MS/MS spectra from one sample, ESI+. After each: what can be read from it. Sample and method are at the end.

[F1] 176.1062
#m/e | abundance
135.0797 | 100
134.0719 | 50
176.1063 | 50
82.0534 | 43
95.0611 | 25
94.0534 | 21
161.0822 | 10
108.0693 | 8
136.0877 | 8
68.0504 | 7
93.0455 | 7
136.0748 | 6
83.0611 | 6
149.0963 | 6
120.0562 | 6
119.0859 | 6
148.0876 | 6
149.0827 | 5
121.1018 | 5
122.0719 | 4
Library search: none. Formula: undetermined. By mass alone: 161.0822 C8H9N4+, 149.0963 C10H13O+, 119.0859 C9H11+. Eluted at 9.6 min.

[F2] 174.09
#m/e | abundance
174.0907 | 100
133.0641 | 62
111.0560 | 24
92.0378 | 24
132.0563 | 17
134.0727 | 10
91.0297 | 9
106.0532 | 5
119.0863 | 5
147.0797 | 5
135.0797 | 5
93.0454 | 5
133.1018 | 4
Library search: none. Formula: undetermined. By mass alone: 119.0863 C9H11+, 111.0560 C5H7N2O+. Eluted at 9.6 min.

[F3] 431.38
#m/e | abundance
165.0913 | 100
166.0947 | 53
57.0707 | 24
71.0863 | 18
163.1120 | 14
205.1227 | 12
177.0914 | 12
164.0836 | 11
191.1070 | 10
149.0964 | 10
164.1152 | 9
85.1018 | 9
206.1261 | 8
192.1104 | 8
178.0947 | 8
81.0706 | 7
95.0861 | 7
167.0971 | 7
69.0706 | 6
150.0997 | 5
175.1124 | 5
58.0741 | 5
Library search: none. Formula: undetermined. By mass alone: 163.1120 C11H15O+, 149.0964 C10H13O+, 95.0861 C7H11+, 85.1018 C6H13+, 81.0706 C6H9+, 71.0863 C5H11+, 69.0706 C5H9+. Eluted at 9.6 min.

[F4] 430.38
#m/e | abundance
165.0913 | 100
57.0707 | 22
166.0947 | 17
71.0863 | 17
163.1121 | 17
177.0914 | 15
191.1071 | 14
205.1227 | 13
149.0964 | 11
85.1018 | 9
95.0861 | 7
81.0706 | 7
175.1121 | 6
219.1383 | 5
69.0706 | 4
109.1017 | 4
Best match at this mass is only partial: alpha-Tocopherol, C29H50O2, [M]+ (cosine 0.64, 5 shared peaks). Formula: undetermined. By mass alone: 163.1121 C11H15O+, 149.0964 C10H13O+, 95.0861 C7H11+, 85.1018 C6H13+, 81.0706 C6H9+, 71.0863 C5H11+. Eluted at 9.6 min.

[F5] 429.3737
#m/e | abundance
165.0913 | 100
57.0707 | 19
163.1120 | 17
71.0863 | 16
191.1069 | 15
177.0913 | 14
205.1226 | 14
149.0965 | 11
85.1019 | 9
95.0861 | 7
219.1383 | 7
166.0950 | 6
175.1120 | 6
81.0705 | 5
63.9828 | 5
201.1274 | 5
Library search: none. Formula: undetermined. By mass alone: 163.1120 C11H15O+, 149.0965 C10H13O+, 95.0861 C7H11+, 85.1019 C6H13+, 81.0705 C6H9+, 71.0863 C5H11+. Eluted at 9.6 min.

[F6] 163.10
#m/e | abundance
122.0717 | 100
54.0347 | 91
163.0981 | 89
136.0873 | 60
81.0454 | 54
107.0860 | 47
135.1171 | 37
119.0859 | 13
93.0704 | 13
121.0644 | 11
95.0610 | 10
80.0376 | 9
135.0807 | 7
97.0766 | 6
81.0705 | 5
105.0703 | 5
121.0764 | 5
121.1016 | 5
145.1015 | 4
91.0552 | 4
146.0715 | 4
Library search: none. Formula: undetermined. By mass alone: 136.0873 C7H10N3+, 135.0807 C9H11O+, 119.0859 C9H11+, 107.0860 C8H11+, 95.0610 C5H7N2+, 93.0704 C7H9+, 81.0454 C4H5N2+. Eluted at 9.6 min.

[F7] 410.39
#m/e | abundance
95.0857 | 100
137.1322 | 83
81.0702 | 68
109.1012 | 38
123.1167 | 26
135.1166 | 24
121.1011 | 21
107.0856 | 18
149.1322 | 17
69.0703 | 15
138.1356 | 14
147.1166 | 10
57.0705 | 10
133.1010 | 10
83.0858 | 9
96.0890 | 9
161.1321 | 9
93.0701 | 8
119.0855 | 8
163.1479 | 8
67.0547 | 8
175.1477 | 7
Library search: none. Formula: undetermined. By mass alone: 137.1322 C10H17+, 119.0855 C9H11+, 109.1012 C8H13+, 107.0856 C8H11+, 95.0857 C7H11+, 93.0701 C7H9+, 83.0858 C6H11+, 81.0702 C6H9+, 69.0703 C5H9+, 67.0547 C5H7+, 57.0705 C4H9+. Eluted at 9.6 min.

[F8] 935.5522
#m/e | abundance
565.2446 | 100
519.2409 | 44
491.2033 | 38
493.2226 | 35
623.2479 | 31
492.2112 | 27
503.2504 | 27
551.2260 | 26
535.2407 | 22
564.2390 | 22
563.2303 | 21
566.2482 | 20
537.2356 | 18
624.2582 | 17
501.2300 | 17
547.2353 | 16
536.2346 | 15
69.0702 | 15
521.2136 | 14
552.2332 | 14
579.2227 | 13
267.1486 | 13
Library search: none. Formula: undetermined. By mass alone: 69.0702 C5H9+. Eluted at 9.6 min.

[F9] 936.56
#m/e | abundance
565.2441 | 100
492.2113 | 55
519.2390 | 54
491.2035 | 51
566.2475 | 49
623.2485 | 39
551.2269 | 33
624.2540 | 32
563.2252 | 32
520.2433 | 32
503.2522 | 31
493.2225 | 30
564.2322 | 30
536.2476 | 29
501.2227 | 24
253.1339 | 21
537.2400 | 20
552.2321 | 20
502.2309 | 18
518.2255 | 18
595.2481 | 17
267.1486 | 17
Best ion formula, uncertain: C55H75N4O9+. The selected precursor is its M+1 isotope peak. Eluted at 9.7 min.

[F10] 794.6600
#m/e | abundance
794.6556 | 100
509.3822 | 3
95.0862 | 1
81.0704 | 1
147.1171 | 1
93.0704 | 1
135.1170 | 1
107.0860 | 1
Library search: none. Formula: undetermined. By mass alone: 107.0860 C8H11+, 95.0862 C7H11+, 93.0704 C7H9+, 81.0704 C6H9+. Eluted at 9.7 min.

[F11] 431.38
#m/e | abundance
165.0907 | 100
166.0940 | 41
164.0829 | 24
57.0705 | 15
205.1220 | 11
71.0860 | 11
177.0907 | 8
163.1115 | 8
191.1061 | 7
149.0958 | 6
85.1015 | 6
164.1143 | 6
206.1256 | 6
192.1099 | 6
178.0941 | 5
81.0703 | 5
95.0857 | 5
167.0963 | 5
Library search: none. Formula: undetermined. By mass alone: 85.1015 C6H13+, 71.0860 C5H11+, 57.0705 C4H9+. Eluted at 9.7 min.

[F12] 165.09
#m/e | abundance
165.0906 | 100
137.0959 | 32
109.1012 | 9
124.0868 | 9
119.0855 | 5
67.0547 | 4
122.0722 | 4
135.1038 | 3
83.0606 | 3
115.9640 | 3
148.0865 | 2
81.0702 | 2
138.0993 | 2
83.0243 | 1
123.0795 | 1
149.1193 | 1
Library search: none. Formula: undetermined. By mass alone: 148.0865 C8H10N3+, 124.0868 C6H10N3+, 119.0855 C9H11+, 109.1012 C8H13+, 81.0702 C6H9+, 67.0547 C5H7+. Eluted at 9.7 min.

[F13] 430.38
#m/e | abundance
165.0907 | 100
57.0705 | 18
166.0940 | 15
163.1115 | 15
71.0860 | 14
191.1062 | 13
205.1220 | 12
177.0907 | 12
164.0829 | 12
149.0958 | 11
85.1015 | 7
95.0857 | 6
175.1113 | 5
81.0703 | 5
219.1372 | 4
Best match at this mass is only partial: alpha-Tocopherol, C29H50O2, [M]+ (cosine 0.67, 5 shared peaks). Formula: undetermined. By mass alone: 95.0857 C7H11+, 85.1015 C6H13+, 71.0860 C5H11+, 57.0705 C4H9+. Eluted at 9.7 min.

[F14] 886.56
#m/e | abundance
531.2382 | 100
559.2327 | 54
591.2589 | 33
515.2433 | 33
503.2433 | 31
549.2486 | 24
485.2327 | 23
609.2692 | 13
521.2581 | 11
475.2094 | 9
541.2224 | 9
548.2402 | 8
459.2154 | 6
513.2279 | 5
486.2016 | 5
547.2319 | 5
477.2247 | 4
Best ion formula, uncertain: C55H73N4O6+. The selected precursor is its M+1 isotope peak. Eluted at 9.7 min.

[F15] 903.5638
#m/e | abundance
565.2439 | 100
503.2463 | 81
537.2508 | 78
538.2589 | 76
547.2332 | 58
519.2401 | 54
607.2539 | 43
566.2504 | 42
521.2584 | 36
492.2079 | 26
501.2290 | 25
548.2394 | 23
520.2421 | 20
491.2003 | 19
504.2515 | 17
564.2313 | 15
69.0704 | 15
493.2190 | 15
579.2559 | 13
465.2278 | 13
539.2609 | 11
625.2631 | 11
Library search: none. Formula: undetermined. By mass alone: 69.0704 C5H9+. Eluted at 9.7 min.

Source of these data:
Organism or sample type: Euphorbiaceae
MS platform: Q-Exactive Plus
Preparation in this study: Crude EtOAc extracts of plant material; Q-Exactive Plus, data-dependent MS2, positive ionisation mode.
Material: plant crude extract
Setting: New Caledonia
Method: Q-Exactive Plus, ddMS2, positive mode
Extract: ethyl acetate
Dataset: New Caledonian Euphorbiaceae part1
